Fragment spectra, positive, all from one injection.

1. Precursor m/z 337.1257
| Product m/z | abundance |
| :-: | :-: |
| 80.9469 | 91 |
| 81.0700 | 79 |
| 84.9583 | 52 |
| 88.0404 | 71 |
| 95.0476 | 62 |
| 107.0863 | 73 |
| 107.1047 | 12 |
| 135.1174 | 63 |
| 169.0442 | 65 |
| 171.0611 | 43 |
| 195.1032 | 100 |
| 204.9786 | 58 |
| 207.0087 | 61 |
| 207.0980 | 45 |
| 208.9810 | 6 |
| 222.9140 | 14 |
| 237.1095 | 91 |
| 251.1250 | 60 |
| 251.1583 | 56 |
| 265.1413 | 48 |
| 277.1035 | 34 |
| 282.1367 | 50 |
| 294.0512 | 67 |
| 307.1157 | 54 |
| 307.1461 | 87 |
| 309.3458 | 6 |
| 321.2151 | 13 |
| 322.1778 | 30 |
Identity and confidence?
Peaks explained: 251.1250 C12H20NaO4+, 237.1095 C11H18NaO4+, 135.1174 C10H15+, 107.0863 C8H11+, 95.0476 C4H8NaO+, 81.0700 C6H9+. Best ion formula, uncertain: C15H22NaO7+. RT 11.6 min.

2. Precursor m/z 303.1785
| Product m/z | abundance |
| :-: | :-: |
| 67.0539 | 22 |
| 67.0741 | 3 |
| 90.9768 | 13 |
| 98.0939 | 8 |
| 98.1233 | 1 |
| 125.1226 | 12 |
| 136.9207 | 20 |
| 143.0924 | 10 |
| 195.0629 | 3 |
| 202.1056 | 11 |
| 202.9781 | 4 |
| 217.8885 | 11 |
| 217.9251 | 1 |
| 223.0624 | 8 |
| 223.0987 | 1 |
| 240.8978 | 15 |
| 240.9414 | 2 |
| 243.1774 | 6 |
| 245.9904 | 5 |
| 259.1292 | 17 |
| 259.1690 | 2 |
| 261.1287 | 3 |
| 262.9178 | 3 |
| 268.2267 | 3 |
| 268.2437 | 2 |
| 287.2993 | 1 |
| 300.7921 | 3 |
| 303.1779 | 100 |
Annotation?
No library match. No confident formula. RT 11.6 min.

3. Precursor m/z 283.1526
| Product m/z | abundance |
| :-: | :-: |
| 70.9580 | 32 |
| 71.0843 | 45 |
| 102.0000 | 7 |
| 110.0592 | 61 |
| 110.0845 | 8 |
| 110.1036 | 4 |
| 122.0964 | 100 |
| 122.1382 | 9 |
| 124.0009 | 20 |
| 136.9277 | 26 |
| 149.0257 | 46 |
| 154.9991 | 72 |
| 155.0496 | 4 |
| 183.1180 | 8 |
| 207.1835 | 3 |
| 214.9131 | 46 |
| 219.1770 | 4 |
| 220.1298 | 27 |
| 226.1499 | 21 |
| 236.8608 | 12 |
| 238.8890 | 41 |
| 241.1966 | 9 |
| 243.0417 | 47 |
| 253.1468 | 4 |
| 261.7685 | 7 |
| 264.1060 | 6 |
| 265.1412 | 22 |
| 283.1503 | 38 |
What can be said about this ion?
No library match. No confident formula. Mass differences fit H2O to 265.1412. RT 11.6 min.

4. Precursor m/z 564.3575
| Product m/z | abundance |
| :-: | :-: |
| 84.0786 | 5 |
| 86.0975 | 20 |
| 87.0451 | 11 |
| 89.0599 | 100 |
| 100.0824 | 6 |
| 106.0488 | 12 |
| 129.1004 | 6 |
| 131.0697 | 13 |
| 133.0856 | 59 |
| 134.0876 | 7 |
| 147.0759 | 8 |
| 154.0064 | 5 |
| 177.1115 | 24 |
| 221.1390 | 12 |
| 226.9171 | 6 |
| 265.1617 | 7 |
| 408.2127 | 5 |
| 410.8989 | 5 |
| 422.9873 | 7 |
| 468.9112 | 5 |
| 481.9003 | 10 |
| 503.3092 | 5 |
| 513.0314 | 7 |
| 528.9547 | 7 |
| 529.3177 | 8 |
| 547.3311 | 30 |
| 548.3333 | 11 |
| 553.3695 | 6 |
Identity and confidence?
Fragments: 547.3311 C24H51O13+, 133.0856 C6H13O3+, 89.0599 C4H9O2+. Likely dodecaethylene glycol, OCCOCCOCCOCCOCCOCCOCCOCCOCCOCCOCCOCCO (C24H50O13, [M+NH4]+). Class: Organooxygen compounds. RT 11.7 min.
Ranked candidates for C24H50O13 [M+NH4]+: 0.83 dodecaethylene glycol, OCCOCCOCCOCCOCCOCCOCCOCCOCCOCCOCCOCCO; 0.06 COC(COCCOCCOCCOCCOCCOCCOCCOCCOCCOCCO)OC; 0.04 OCCOCCOCCOCCOCCOCCCCOCCOCCOCCOCCOCCOO; 0.07 other

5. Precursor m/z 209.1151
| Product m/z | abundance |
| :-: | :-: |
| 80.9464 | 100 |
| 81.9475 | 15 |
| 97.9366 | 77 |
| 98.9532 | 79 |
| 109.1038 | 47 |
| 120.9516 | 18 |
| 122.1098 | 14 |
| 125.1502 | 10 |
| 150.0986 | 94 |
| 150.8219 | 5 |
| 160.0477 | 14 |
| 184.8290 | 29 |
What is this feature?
Best ion formula, uncertain: C10H18NaO3+. This scan alone may not settle the call. Some main peaks are unassigned, so the spectrum may be mixed. RT 11.5 min.

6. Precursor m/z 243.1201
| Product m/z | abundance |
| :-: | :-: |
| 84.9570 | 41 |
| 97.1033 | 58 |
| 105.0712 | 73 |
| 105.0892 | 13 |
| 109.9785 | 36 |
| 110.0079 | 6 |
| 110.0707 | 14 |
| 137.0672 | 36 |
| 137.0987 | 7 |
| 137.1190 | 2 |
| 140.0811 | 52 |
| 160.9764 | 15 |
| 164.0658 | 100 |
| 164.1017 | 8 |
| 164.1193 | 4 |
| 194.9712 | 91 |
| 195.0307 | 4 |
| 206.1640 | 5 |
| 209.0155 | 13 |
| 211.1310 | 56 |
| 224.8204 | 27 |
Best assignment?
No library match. No confident formula. RT 11.5 min.

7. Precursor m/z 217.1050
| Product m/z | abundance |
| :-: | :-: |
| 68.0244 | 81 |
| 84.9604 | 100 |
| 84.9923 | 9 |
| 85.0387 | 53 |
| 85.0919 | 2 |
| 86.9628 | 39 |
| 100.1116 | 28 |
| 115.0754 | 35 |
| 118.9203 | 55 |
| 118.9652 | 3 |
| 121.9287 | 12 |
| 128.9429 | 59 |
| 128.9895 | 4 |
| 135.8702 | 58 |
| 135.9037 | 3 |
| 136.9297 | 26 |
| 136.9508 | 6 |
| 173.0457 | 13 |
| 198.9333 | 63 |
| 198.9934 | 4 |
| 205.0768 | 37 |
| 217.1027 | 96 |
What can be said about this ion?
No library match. No confident formula. RT 11.7 min.

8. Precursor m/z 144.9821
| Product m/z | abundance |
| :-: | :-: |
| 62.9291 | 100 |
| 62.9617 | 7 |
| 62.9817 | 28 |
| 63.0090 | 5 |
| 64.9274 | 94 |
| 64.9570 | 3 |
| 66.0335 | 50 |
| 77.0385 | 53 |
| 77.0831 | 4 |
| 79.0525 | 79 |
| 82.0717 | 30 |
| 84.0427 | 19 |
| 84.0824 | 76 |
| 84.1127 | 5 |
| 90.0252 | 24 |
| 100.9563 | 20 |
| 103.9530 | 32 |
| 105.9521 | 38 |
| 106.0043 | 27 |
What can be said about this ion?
Reads as inorganic or metal-containing ion. RT 11.5 min.

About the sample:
Organism or sample type: Homo sapiens
Instrument: 6540 Q-TOF LC/MS
Study design: Human MAIT cells from healthy donors were stimulated for 16 h with cytokines (IL-12/IL-18), anti-CD3/CD28 antibodies or both, and compared with unstimulated cells. The study asks how TCR-dependent and TCR-independent stimulation change the intracellular metabolome.
Time: 16 h
Treatment: IL-12/IL-18 cytokines
Material: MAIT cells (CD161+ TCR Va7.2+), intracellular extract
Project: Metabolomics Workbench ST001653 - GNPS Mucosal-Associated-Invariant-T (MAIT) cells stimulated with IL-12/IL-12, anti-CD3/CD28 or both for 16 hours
